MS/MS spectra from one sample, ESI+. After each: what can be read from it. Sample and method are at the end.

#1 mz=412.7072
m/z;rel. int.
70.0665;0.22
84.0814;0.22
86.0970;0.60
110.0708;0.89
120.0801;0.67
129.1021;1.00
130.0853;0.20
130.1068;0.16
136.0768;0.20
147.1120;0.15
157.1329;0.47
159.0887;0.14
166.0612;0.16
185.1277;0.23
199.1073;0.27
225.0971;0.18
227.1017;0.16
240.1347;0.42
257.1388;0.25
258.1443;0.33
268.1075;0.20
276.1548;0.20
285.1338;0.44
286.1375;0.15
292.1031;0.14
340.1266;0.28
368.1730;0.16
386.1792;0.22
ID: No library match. No confident formula. By mass alone: 157.1329 C8H17N2O+, 147.1120 C6H15N2O2+, 110.0708 C5H8N3+. Retention time: 3.5 min.

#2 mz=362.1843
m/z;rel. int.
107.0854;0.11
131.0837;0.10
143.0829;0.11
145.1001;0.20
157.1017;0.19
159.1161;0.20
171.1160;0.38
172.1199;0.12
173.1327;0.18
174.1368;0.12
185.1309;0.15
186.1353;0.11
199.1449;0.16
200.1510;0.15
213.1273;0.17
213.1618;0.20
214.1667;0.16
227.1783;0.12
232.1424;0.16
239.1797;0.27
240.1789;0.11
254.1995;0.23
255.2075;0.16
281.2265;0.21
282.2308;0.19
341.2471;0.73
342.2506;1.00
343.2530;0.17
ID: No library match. No confident formula. By mass alone: 173.1327 C13H17+, 171.1160 C13H15+, 159.1161 C12H15+, 107.0854 C8H11+. Retention time: 4.8 min.

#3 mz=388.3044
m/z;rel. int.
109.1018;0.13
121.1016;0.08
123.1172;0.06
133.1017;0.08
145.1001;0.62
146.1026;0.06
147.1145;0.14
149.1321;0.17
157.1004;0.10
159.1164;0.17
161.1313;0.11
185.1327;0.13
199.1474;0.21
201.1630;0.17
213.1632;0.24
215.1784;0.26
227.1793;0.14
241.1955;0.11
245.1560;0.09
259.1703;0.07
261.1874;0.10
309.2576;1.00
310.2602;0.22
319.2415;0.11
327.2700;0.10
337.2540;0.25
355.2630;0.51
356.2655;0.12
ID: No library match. No confident formula. By mass alone: 159.1164 C12H15+, 157.1004 C12H13+, 149.1321 C11H17+. Retention time: 5.7 min.

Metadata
Source: Mus musculus
Instrument: impact
Study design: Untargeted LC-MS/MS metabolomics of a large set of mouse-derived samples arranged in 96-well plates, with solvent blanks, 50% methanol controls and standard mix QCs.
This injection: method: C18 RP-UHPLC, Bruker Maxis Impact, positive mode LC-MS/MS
